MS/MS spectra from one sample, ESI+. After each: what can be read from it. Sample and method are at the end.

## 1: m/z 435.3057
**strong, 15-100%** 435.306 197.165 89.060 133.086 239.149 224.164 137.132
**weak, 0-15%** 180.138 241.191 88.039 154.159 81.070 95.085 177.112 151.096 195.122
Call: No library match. Candidate ion formulas, none certain: C21H43N2O7+ (100% of fragment height). Under C21H43N2O7+: fragment formulas: 241.191 C13H25N2O2+, 239.149 C10H23O6+, 224.164 C13H22NO2+, 197.165 C11H21N2O+, 180.138 C11H18NO+, 177.112 C8H17O4+, 154.159 C10H20N+, 137.132 C10H17+, 133.086 C6H13O3+, 95.085 C7H11+, 89.060 C4H9O2+, 88.039 C3H6NO2+, 81.070 C6H9+. Observed at 2.3 min.

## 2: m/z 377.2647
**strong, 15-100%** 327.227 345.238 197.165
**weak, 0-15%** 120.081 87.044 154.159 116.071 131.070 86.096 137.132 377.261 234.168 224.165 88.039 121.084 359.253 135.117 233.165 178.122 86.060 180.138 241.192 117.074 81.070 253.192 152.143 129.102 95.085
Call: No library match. Candidate ion formulas, none certain: C18H37N2O6+ (86% of fragment height). Mass differences fit CH4O to 345.238. Fragments with one fitting formula: 154.159 C10H20N+, 137.132 C10H17+, 131.070 C6H11O3+, 120.081 C8H10N+, 116.071 C5H10NO2+, 87.044 C4H7O2+, 86.096 C5H12N+. Observed at 2.2 min.

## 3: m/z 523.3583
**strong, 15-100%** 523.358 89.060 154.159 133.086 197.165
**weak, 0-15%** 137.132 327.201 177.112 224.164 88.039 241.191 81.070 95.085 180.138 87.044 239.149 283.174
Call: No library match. Candidate ion formulas, none certain: C25H51N2O9+ (100% of fragment height). Under C25H51N2O9+: fragments: 327.201 C14H31O8+, 241.191 C13H25N2O2+, 224.164 C13H22NO2+, 197.165 C11H21N2O+, 180.138 C11H18NO+, 177.112 C8H17O4+, 154.159 C10H20N+, 137.132 C10H17+, 133.086 C6H13O3+, 95.085 C7H11+, 89.060 C4H9O2+, 88.039 C3H6NO2+, 81.070 C6H9+. Observed at 2.4 min.

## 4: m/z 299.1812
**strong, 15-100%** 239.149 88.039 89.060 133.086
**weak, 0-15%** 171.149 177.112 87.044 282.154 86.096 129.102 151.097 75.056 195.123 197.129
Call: Likely NC(=O)OCCOCCOCCOCCOCCO (C11H23NO7, [M+NH4]+). Observed at 1.3 min.
Possible structures for C11H23NO7 [M+NH4]+ (probability): NC(=O)OCCOCCOCCOCCOCCO (0.73) | not listed (0.27)
Assigned peaks: 86.096 C5H12N+ | 87.044 C4H7O2+ | 88.039 C3H6NO2+ | 89.060 C4H9O2+ from *CCOCCO | 129.102 C6H13N2O+ | 133.086 C6H13O3+ from *CCOCCOCCO | 151.097 C6H15O4+ from *OCCOCCOCCO | 171.149 C9H19N2O+ | 177.112 C8H17O4+ from *CCOCCOCCOCCO | 239.149 C10H23O6+ from *OCCOCCOCCOCCOCCO | 282.154 C11H24NO7+ (loss of NH3)

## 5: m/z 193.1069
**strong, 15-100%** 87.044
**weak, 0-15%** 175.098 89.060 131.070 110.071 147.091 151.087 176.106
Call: Tentative composition C8H17O5+. Another ion of the same compound would help confirm this. Observed at 0.7 min.
Assigned peaks: 87.044 C4H7O2+ | 89.060 C4H9O2+ | 131.070 C6H11O3+ (loss of C2H6O2)

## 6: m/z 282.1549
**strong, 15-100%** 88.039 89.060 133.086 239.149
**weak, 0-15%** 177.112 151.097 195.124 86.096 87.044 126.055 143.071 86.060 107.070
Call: [M+H]+ of C11H23NO7; best candidate, uncertain: NC(=O)OCCOCCOCCOCCOCCO. Class: Carboxylic acids and derivatives. Observed at 1.3 min.
Possible structures for C11H23NO7 [M+H]+ (probability): NC(=O)OCCOCCOCCOCCOCCO (0.68) | not listed (0.32)
Assigned peaks: 88.039 C3H6NO2+ | 89.060 C4H9O2+ | 133.086 C6H13O3+ | 151.097 C6H15O4+ | 177.112 C8H17O4+ | 239.149 C10H23O6+ (loss of HNCO)

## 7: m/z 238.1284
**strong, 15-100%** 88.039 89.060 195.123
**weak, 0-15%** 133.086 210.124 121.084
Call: Likely 2-[2-[2-(2-hydroxyethoxy)ethoxy]ethoxy]ethyl carbamate, NC(=O)OCCOCCOCCOCCO (C9H19NO6, [M+H]+). Class: Carboxylic acids and derivatives. Observed at 0.6 min.
Possible structures for C9H19NO6 [M+H]+ (probability): 2-[2-[2-(2-hydroxyethoxy)ethoxy]ethoxy]ethyl carbamate, NC(=O)OCCOCCOCCOCCO (0.74) | not listed (0.26)
Assigned peaks: 88.039 C3H6NO2+ | 89.060 C4H9O2+ from *CCOCCO | 133.086 C6H13O3+ from *CCOCCOCCO | 195.123 C8H19O5+ (loss of HNCO)

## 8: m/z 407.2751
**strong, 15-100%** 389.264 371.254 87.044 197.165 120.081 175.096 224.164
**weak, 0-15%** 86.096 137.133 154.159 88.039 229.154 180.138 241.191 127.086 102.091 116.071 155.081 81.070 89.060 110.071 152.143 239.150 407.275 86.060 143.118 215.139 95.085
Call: Tentative composition C19H39N2O7+. Observed at 2.1 min.
Assigned peaks: 81.070 C6H9+ | 86.096 C5H12N+ | 87.044 C4H7O2+ | 88.039 C3H6NO2+ | 102.091 C5H12NO+ | 116.071 C5H10NO2+ | 120.081 C8H10N+ | 127.086 C6H11N2O+ | 137.133 C10H17+ | 154.159 C10H20N+ | 155.081 C7H11N2O2+ | 175.096 C8H15O4+ | 180.138 C11H18NO+ | 197.165 C11H21N2O+ | 229.154 C11H21N2O3+ | 241.191 C13H25N2O2+ | 371.254 C19H35N2O5+ (loss of 2 H2O) | 389.264 C19H37N2O6+ (loss of H2O) | 407.275 C19H39N2O7+ (precursor)

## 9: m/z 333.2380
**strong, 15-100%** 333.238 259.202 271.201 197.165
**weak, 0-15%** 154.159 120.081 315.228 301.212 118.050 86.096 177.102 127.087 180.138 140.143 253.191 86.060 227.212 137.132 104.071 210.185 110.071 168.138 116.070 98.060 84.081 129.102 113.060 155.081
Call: Likely formula C16H32N2O5 ([M+H]+, ion C16H33N2O5+). Class: Carboxylic acids and derivatives. Observed at 2.0 min.
Assigned peaks: 84.081 C5H10N+ | 86.060 C4H8NO+ | 86.096 C5H12N+ | 98.060 C5H8NO+ | 104.071 C4H10NO2+ | 113.060 C6H9O2+ | 116.070 C5H10NO2+ | 118.050 C4H8NO3+ | 120.081 C8H10N+ | 127.087 C6H11N2O+ | 129.102 C6H13N2O+ | 137.132 C10H17+ | 140.143 C9H18N+ | 154.159 C10H20N+ | 155.081 C7H11N2O2+ | 168.138 C10H18NO+ | 177.102 C10H13N2O+ | 180.138 C11H18NO+ | 197.165 C11H21N2O+ | 210.185 C13H24NO+ | 227.212 C13H27N2O+ | 253.191 C14H25N2O2+ (loss of C2H8O3) | 259.202 C13H27N2O3+ (loss of C3H6O2) | 271.201 C14H27N2O3+ (loss of C2H6O2) | 301.212 C15H29N2O4+ (loss of CH4O) | 315.228 C16H31N2O4+ (loss of H2O) | 333.238 C16H33N2O5+ (precursor)

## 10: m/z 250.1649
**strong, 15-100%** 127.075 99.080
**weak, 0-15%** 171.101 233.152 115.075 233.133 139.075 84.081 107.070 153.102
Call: Tentatively 2-(2-hydroxyethoxy)ethyl 6-oxoheptanoate, CC(=O)CCCCC(=O)OCCOCCO or a related isomer (C11H20O5, [M+NH4]+). Observed at 2.2 min.
Possible structures for C11H20O5 [M+NH4]+ (probability): 2-(2-hydroxyethoxy)ethyl 6-oxoheptanoate, CC(=O)CCCCC(=O)OCCOCCO (0.35) | not listed (0.65)
Assigned peaks: 99.080 C6H11O+ | 115.075 C6H11O2+ | 127.075 C7H11O2+ | 171.101 C9H15O3+ (loss of C2H9NO2)

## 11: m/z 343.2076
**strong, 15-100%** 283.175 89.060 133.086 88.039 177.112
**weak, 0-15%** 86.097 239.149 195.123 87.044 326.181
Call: [M+NH4]+ of C13H27NO8; best candidate, uncertain: NC(=O)OCCOCCOCCOCCOCCOCCO. Class: Carboxylic acids and derivatives. Observed at 1.7 min.
Possible structures for C13H27NO8 [M+NH4]+ (probability): NC(=O)OCCOCCOCCOCCOCCOCCO (0.62) | not listed (0.38)
Assigned peaks: 86.097 C5H12N+ | 88.039 C3H6NO2+ | 89.060 C4H9O2+ | 133.086 C6H13O3+ | 177.112 C8H17O4+ | 283.175 C12H27O7+ (loss of CH4N2O)

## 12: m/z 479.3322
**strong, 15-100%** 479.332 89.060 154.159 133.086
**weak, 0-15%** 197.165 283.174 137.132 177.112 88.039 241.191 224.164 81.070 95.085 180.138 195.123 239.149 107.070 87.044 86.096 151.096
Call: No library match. Candidate ion formulas, none certain: C23H47N2O8+ (100% of fragment height). Fragments with one fitting formula: 154.159 C10H20N+, 137.132 C10H17+, 133.086 C6H13O3+, 95.085 C7H11+, 89.060 C4H9O2+, 88.039 C3H6NO2+, 81.070 C6H9+. Observed at 2.4 min.

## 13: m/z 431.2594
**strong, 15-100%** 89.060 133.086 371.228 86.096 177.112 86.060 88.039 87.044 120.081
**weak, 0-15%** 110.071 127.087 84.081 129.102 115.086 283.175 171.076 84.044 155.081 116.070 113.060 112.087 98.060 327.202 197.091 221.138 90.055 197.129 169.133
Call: Likely formula C17H35NO10 ([M+NH4]+, ion C17H39N2O10+). Observed at 2.0 min.
Possible structures for C17H35NO10 [M+NH4]+ (probability): NC(=O)OCCOCCOCCOCCOCCOCCOCCOCCO (in silico) (0.22) | not listed (0.78)
Assigned peaks: 84.044 C4H6NO+ | 84.081 C5H10N+ | 86.060 C4H8NO+ | 86.096 C5H12N+ | 87.044 C4H7O2+ | 88.039 C3H6NO2+ | 89.060 C4H9O2+ | 115.086 C5H11N2O+ | 116.070 C5H10NO2+ | 120.081 C8H10N+ | 127.087 C6H11N2O+ | 129.102 C6H13N2O+ | 133.086 C6H13O3+ | 155.081 C7H11N2O2+ | 171.076 C7H11N2O3+ | 177.112 C8H17O4+ | 283.175 C12H27O7+ | 371.228 C16H35O9+ (loss of CH4N2O)

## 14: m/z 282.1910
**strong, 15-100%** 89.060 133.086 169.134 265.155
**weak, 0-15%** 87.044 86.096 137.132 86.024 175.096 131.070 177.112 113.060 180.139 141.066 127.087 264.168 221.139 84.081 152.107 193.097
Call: Ion formula C12H28NO6+; adduct and structure open. Class: Organooxygen compounds. A better scan would help confirm this. Observed at 2.2 min.
Assigned peaks: 87.044 C4H7O2+ | 89.060 C4H9O2+ | 113.060 C6H9O2+ | 131.070 C6H11O3+ | 133.086 C6H13O3+ | 137.132 C10H17+ | 177.112 C8H17O4+

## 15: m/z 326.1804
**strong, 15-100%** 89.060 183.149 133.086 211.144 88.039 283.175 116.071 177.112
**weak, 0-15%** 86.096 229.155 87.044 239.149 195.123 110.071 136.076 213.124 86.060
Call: [M+H]+ of C13H27NO8; best candidate, uncertain: NC(=O)OCCOCCOCCOCCOCCOCCO. Observed at 1.7 min.
Possible structures for C13H27NO8 [M+H]+ (probability): NC(=O)OCCOCCOCCOCCOCCOCCO (0.62) | not listed (0.38)
Assigned peaks: 86.096 C5H12N+ | 88.039 C3H6NO2+ | 89.060 C4H9O2+ | 116.071 C5H10NO2+ | 133.086 C6H13O3+ | 177.112 C8H17O4+ | 283.175 C12H27O7+ (loss of HNCO)

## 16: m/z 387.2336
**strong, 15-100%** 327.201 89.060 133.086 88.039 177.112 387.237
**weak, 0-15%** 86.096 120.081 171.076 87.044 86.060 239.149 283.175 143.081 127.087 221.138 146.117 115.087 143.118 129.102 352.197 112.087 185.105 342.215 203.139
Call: Likely formula C15H31NO9 ([M+NH4]+, ion C15H35N2O9+). Observed at 1.9 min.
Possible structures for C15H31NO9 [M+NH4]+ (probability): NC(=O)OCCOCCOCCOCCOCCOCCOCCO (in silico) (0.20) | not listed (0.80)
Assigned peaks: 86.060 C4H8NO+ | 86.096 C5H12N+ | 87.044 C4H7O2+ | 88.039 C3H6NO2+ | 89.060 C4H9O2+ | 120.081 C8H10N+ | 133.086 C6H13O3+ | 143.081 C6H11N2O2+ | 171.076 C7H11N2O3+ | 177.112 C8H17O4+ | 239.149 C10H23O6+ | 283.175 C12H27O7+ | 327.201 C14H31O8+ (loss of CH4N2O) | 387.237 C15H35N2O9+ (precursor)

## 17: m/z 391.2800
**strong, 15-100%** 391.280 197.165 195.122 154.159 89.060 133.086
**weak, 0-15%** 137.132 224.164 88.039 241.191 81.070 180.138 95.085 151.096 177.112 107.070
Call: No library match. Candidate ion formulas, none certain: C19H39N2O6+ (95% of fragment height). Top candidate: [M+H]+ of C19H38N2O6. Under C19H39N2O6+: main product ions: 241.191 C13H25N2O2+, 197.165 C11H21N2O+, 195.122 C8H19O5+, 180.138 C11H18NO+, 177.112 C8H17O4+, 154.159 C10H20N+, 151.096 C6H15O4+, 137.132 C10H17+, 133.086 C6H13O3+, 107.070 C4H11O3+, 95.085 C7H11+, 89.060 C4H9O2+, 88.039 C3H6NO2+, 81.070 C6H9+. Observed at 2.2 min.

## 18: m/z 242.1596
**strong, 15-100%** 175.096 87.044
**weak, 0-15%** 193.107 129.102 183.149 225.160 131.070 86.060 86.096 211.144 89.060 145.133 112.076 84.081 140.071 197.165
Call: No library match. No formula scored well. Fragments with one fitting formula: 129.102 C6H13N2O+. Observed at 0.6 min.

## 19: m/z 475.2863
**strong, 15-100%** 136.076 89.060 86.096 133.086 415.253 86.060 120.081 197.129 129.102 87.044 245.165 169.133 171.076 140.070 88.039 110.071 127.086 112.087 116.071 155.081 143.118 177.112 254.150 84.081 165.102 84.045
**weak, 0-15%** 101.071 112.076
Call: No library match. Candidate ion formulas, none certain: C20H39N6O7+ (100% of fragment height). Fragments with one fitting formula: 171.076 C7H11N2O3+, 169.133 C9H17N2O+, 165.102 C9H13N2O+, 155.081 C7H11N2O2+, 143.118 C7H15N2O+, 140.070 C7H10NO2+, 136.076 C8H10NO+, 133.086 C6H13O3+, 129.102 C6H13N2O+, 127.086 C6H11N2O+, 120.081 C8H10N+, 116.071 C5H10NO2+, 112.087 C5H10N3+, 112.076 C6H10NO+, 110.071 C5H8N3+, 101.071 C4H9N2O+, 89.060 C4H9O2+, 88.039 C3H6NO2+, 87.044 C4H7O2+, 86.096 C5H12N+, 86.060 C4H8NO+, 84.081 C5H10N+, 84.045 C4H6NO+. Observed at 2.1 min.

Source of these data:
Source: Homo sapiens
Instrument: Q Exactive
This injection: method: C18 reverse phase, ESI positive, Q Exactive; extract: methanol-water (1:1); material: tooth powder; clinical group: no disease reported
Study: phase2 1000 teeth
